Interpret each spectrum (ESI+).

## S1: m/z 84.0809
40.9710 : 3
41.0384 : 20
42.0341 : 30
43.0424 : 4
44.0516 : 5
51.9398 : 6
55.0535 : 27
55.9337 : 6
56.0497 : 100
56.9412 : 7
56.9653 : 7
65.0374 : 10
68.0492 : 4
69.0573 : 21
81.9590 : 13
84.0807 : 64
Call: Ion C5H10N+, likely [M+H]+ of C5H9N; structure open.
Fragment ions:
- 84.0807 = C5H10N+ precursor
- 68.0492 = C4H6N+ loss of CH4
- 56.0497 = C3H6N+ loss of C2H4
- 55.0535 = C4H7+ loss of CH3N
- 42.0341 = C2H4N+ loss of C3H6
- 41.0384 = C3H5+ loss of C2H5N

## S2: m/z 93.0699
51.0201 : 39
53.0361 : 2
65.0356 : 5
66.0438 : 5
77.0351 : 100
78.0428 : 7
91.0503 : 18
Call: Tentative composition C7H9+. The call may need more than this one scan. Some main peaks are unassigned, so the spectrum may be mixed.

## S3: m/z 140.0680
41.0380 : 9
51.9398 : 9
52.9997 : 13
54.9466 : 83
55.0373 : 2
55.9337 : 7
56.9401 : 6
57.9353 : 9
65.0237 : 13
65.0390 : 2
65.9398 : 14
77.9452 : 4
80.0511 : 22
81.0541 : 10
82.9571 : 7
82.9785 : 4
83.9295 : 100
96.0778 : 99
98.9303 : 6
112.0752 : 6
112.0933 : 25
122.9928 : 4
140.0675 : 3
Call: Tentative composition C5H11NNaO2+. The call may need more than this one scan. Some main peaks are unassigned, so the spectrum may be mixed.

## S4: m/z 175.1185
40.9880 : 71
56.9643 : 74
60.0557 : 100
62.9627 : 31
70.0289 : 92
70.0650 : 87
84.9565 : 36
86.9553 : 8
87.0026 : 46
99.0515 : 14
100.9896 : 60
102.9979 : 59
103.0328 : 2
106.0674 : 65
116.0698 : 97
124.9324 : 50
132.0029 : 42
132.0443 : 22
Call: Tentatively Arginine, NC(N)=NCCCC(N)C(=O)O or a related isomer (C6H14N4O2, [M+H]+). Some main peaks are unassigned, so the spectrum may be mixed.

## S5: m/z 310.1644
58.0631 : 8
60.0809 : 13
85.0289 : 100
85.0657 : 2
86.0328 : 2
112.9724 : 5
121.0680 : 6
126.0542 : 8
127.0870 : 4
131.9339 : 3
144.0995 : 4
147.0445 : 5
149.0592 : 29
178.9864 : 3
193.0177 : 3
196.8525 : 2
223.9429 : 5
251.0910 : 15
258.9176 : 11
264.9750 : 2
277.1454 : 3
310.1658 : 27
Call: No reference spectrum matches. Formula: undetermined. Losses from the precursor: C3H9N to 251.0910. Low-mass fragments fit 60.0809 C3H10N+.

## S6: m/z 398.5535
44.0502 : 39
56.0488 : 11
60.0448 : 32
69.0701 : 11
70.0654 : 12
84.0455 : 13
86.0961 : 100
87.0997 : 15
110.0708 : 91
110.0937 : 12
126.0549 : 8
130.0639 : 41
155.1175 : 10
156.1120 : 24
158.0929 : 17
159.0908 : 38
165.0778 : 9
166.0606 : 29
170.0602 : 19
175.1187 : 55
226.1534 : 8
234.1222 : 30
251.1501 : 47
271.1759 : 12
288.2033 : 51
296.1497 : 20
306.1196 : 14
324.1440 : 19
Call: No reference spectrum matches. Formula: undetermined. Low-mass fragments fit 155.1175 C8H15N2O+, 126.0549 C6H8NO2+, 110.0708 C5H8N3+, 86.0961 C5H12N+, 70.0654 C4H8N+, 69.0701 C5H9+, 60.0448 C2H6NO+. Possible markers: 110.0708 (histidine immonium), 86.0961 (leucine or isoleucine immonium).

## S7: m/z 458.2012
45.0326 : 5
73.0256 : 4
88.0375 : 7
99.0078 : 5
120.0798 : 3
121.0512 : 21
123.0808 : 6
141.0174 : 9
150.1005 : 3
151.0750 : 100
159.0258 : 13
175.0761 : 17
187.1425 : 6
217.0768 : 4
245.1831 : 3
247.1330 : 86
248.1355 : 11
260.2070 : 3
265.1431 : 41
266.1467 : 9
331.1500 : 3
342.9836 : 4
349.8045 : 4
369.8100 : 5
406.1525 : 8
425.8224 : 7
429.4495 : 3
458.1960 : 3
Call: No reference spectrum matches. Formula: undetermined. Low-mass fragments fit 123.0808 C8H11O+, 121.0512 C5H5N4+, 99.0078 C4H3O3+.

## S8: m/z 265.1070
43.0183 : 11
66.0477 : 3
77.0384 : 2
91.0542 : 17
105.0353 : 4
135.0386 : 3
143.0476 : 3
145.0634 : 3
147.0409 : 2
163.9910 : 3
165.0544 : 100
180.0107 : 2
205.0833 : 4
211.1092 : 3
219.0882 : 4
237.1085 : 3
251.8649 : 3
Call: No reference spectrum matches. Ranked ion formulas (unconfirmed): C14H17O5+ 0.85. If C14H17O5+: fragment formulas: 165.0544 C9H9O3+, 91.0542 C7H7+, 43.0183 C2H3O+.

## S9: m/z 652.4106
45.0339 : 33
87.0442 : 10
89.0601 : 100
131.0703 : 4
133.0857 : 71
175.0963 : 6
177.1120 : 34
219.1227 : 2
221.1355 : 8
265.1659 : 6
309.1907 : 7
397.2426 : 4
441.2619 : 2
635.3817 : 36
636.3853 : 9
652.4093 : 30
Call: Likely HO-PEG14-OH, OCCOCCOCCOCCOCCOCCOCCOCCOCCOCCOCCOCCOCCOCCO (C28H58O15, [M+NH4]+).
Chance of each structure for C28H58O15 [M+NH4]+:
- HO-PEG14-OH, OCCOCCOCCOCCOCCOCCOCCOCCOCCOCCOCCOCCOCCOCCO, p=85%
- something else, p=15%
Fragment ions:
- 652.4093 = C28H62NO15+ precursor
- 309.1907 = C14H29O7+ from *CCOCCOCCOCCOCCOCCOCCO
- 177.1120 = C8H17O4+ from *CCOCCOCCOCCO
- 175.0963 = C8H15O4+
- 133.0857 = C6H13O3+ from *CCOCCOCCO
- 89.0601 = C4H9O2+ from *CCOCCO
- 87.0442 = C4H7O2+
- 45.0339 = C2H5O+

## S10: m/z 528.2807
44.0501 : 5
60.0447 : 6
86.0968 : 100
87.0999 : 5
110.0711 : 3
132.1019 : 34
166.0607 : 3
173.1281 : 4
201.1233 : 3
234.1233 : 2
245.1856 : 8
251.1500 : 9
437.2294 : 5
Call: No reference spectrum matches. Formula: undetermined. Low-mass fragments fit 132.1019 C6H14NO2+, 86.0968 C5H12N+, 60.0447 C2H6NO+. Possible markers: 86.0968 (leucine or isoleucine immonium).

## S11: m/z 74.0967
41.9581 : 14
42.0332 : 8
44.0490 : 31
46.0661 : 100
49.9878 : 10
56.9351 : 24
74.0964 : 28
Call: Tentative composition C4H12N+. The call may need more than this one scan.

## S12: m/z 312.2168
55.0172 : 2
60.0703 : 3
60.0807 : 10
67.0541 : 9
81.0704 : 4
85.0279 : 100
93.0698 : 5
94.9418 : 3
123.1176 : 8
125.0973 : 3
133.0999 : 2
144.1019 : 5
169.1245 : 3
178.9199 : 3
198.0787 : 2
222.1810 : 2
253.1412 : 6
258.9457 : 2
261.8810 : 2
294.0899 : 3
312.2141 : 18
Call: Probably CAR 10:2, C17H29NO4, as [M+H]+.
Fragment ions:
- 312.2141 = C17H30NO4+ precursor
- 144.1019 = C7H14NO2+
- 123.1176 = C9H15+
- 93.0698 = C7H9+
- 85.0279 = C4H5O2+
- 67.0541 = C5H7+
- 60.0807 = C3H10N+

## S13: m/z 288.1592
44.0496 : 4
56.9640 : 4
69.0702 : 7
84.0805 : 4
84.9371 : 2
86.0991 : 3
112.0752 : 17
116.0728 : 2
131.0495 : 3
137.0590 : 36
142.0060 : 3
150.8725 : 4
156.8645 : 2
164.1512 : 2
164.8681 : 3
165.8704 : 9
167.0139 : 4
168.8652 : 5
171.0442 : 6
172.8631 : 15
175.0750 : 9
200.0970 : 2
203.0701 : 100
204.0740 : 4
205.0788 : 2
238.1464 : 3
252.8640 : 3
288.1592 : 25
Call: [M+H]+ of C17H21NO3; best candidate, uncertain: Feruperin, COc1cc(C=CC=CC(=O)N2CCCCC2)ccc1O. Likely class: Phenols.
Chance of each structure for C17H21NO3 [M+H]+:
- Feruperin, COc1cc(C=CC=CC(=O)N2CCCCC2)ccc1O, p=60%
- COc1ccc(C=CC=CC(=O)N2CCCCC2)cc1O (in silico), p=3%
- something else, p=37%
Fragment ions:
- 288.1592 = C17H22NO3+ precursor
- 203.0701 = C12H11O3+ loss of C5H11N
- 175.0750 = C11H11O2+
- 171.0442 = C11H7O2+
- 137.0590 = C8H9O2+
- 112.0752 = C6H10NO+
- 84.0805 = C5H10N+
- 69.0702 = C5H9+
- 44.0496 = C2H6N+

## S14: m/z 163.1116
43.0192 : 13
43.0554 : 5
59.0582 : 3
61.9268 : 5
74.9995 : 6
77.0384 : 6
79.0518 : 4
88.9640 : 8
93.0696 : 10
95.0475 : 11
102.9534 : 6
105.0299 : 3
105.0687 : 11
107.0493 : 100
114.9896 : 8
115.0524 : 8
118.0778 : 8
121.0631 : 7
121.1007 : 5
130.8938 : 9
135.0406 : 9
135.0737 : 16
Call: Ion C11H15O+, likely [M+H]+ of C11H14O; structure open.
Fragment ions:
- 121.1007 = C9H13+ loss of C2H2O
- 107.0493 = C7H7O+ loss of C4H8
- 93.0696 = C7H9+ loss of C4H6O
- 77.0384 = C6H5+ loss of C5H10O

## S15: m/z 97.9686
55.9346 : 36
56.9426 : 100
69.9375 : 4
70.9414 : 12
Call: Likely inorganic or metal-containing ion.

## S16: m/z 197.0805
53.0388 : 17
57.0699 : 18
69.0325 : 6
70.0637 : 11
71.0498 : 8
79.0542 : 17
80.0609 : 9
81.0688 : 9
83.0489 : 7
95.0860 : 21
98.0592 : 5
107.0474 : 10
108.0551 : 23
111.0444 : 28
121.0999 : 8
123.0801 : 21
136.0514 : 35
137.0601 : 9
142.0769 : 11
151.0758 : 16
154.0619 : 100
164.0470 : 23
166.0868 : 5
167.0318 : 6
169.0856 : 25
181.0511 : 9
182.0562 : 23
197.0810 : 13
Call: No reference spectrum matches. Formula: undetermined. Losses from the precursor: CO to 169.0856, CH2O2 to 151.0758, C2H2O3 to 123.0801. Low-mass fragments fit 137.0601 C8H9O2+, 123.0801 C8H11O+, 111.0444 C6H7O2+, 108.0551 C5H6N3+, 95.0860 C7H11+, 83.0489 C5H7O+, 79.0542 C6H7+, 57.0699 C4H9+, 53.0388 C4H5+.

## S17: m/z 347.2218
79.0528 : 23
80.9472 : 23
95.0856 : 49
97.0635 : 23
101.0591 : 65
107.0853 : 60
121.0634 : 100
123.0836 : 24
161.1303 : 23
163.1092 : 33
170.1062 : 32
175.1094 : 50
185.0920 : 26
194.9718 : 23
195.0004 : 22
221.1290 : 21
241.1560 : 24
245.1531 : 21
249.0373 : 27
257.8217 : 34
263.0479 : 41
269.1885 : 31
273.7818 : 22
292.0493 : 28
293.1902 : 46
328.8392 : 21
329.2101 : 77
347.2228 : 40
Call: Composition C21H31O4+; not identified further.

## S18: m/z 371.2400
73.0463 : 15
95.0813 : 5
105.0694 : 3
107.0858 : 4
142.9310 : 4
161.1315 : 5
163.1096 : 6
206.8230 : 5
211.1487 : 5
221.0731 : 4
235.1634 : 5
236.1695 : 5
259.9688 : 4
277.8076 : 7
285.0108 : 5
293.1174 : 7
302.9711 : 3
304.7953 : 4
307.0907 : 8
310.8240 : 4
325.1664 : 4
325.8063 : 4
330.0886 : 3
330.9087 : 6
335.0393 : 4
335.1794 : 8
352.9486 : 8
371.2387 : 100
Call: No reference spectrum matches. Formula: undetermined. Low-mass fragments fit 107.0858 C8H11+, 105.0694 C8H9+.

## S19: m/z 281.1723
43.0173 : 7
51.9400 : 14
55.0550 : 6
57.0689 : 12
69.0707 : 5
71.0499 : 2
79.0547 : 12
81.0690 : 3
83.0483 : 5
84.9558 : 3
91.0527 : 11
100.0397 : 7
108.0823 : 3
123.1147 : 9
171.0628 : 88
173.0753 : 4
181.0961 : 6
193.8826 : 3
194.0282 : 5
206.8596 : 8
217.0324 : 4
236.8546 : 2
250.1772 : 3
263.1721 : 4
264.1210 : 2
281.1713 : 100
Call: Tentative composition C14H26NaO4+.
Fragment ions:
- 281.1713 = C14H26NaO4+ precursor
- 171.0628 = C6H12NaO4+
- 83.0483 = C5H7O+
- 79.0547 = C6H7+
- 69.0707 = C5H9+
- 57.0689 = C4H9+
- 55.0550 = C4H7+
- 43.0173 = C2H3O+

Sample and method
Organism: Homo sapiens
Instrument: 6545 Q-TOF LC/MS
This injection: dose: 05 uL injection
Data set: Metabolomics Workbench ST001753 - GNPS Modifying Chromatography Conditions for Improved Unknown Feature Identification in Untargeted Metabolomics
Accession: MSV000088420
